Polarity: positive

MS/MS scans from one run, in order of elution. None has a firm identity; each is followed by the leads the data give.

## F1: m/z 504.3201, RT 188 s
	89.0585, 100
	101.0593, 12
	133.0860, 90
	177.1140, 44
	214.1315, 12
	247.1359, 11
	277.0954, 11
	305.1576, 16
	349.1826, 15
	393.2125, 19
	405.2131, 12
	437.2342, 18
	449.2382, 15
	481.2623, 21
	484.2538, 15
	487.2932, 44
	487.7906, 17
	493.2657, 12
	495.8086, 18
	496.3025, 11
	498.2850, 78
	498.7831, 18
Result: Mass differences fit NH3 to 487.2932. Small ions: 133.0860 C6H13O3+, 101.0593 C5H9O2+. Commonly read as 133.0860 (polyethylene glycol unit), though other structures fit.

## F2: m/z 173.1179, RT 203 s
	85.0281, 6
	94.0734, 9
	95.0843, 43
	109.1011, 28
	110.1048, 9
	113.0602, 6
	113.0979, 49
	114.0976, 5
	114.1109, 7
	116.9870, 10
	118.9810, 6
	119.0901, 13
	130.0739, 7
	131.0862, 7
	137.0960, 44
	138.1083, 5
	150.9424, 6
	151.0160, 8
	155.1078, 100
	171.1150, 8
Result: Ion formula probably C9H17O3+. A better scan would help confirm this.

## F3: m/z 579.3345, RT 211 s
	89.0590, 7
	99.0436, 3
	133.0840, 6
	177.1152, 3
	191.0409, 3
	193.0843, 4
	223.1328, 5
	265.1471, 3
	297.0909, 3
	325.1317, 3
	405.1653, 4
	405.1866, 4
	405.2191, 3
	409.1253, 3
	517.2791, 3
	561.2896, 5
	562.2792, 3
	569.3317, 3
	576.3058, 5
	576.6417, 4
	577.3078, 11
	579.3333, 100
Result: Small ions: 89.0590 C4H9O2+. Commonly read as 89.0590 (polyethylene glycol unit), though other structures fit.

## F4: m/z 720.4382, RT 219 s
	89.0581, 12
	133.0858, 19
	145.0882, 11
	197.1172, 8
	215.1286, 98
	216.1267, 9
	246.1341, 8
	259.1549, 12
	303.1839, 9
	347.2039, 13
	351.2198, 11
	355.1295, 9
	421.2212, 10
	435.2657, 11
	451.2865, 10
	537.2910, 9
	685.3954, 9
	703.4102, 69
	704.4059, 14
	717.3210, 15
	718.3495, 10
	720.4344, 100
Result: Formula candidates: C36H63N3NaO10+ (83% of fragment height). Mass differences fit NH3 to 703.4102. Small ions: 133.0858 C6H13O3+. Commonly read as 133.0858 (polyethylene glycol unit), though other structures fit.

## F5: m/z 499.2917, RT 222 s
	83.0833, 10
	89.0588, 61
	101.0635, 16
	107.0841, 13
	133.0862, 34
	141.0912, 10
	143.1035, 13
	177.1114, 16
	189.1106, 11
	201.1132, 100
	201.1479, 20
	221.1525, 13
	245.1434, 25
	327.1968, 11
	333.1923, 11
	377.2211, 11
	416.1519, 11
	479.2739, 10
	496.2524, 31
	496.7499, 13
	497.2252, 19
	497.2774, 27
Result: Small ions: 141.0912 C8H13O2+, 133.0862 C6H13O3+. Commonly read as 133.0862 (polyethylene glycol unit), though other structures fit.

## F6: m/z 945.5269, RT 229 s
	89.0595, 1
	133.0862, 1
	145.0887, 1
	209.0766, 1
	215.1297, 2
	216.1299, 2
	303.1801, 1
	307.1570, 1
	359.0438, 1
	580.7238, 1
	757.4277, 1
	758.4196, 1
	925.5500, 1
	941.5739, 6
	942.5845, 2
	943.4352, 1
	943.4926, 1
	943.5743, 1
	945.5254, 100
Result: Small ions: 133.0862 C6H13O3+, 89.0595 C4H9O2+.

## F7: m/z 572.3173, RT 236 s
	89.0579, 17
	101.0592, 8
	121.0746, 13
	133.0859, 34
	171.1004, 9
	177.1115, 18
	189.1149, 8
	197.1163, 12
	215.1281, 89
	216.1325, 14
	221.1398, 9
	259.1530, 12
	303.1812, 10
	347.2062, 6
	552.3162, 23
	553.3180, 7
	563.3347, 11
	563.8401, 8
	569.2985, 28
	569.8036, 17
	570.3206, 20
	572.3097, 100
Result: Small ions: 133.0859 C6H13O3+. Commonly read as 133.0859 (polyethylene glycol unit), though other structures fit.

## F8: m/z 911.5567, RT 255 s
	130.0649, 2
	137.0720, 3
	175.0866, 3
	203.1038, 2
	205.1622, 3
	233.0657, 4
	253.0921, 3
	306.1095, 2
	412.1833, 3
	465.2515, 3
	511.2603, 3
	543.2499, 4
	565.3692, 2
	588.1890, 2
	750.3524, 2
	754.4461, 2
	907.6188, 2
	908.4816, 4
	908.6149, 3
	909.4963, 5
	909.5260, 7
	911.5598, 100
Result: Small ions: 130.0649 C9H8N+. Commonly read as 130.0649 (indole methylene), though other structures fit.

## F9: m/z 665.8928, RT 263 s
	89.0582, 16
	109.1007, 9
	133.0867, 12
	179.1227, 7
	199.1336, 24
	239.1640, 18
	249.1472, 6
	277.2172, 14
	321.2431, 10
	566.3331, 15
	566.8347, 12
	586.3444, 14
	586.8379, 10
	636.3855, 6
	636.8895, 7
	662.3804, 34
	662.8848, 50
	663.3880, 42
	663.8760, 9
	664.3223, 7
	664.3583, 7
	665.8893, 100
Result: Small ions: 109.1007 C8H13+.

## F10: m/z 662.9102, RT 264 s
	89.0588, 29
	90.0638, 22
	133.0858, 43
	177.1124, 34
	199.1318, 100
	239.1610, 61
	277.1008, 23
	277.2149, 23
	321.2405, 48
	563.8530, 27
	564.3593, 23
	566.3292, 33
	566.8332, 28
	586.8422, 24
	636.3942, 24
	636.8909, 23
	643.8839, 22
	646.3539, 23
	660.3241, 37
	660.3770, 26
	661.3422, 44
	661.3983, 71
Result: Small ions: 133.0858 C6H13O3+, 89.0588 C4H9O2+. Commonly read as 133.0858 (polyethylene glycol unit), 89.0588 (polyethylene glycol unit), though other structures fit.

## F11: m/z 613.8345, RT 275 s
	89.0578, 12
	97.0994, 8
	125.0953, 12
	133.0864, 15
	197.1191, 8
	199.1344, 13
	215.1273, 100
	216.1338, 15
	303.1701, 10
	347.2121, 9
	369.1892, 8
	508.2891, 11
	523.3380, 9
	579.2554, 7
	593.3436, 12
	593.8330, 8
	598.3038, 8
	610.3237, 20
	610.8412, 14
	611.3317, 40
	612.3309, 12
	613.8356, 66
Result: Small ions: 133.0864 C6H13O3+. Commonly read as 133.0864 (polyethylene glycol unit), though other structures fit.

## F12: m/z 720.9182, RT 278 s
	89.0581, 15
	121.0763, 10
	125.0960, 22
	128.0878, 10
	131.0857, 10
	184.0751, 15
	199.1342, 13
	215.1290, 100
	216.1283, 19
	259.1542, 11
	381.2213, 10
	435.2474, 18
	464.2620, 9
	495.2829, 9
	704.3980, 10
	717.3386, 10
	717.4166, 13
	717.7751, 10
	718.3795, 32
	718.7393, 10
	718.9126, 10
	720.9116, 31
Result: Small ions: 131.0857 C10H11+, 125.0960 C8H13O+, 121.0763 C7H9N2+.

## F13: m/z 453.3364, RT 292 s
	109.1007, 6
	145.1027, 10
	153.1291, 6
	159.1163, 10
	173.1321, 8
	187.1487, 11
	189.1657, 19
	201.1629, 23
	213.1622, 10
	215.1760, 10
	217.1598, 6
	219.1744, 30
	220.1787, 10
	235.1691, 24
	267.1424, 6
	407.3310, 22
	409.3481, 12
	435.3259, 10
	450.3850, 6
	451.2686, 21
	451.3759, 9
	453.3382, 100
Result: Ion formula C30H45O3+; adduct and structure open.

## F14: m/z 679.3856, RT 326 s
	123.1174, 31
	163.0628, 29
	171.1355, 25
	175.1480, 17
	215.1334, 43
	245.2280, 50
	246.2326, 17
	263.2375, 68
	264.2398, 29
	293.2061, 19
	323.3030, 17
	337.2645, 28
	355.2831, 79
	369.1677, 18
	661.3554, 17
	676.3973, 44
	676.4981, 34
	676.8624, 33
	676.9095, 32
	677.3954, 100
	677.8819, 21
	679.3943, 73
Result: Unknown.

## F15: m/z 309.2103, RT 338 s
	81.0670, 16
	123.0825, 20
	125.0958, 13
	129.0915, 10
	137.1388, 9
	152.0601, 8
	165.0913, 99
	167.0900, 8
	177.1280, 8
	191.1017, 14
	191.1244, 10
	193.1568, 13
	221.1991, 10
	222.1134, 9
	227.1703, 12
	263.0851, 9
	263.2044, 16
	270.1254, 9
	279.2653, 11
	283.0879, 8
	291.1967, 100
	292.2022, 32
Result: Mass differences fit CH2O2 to 263.2044.
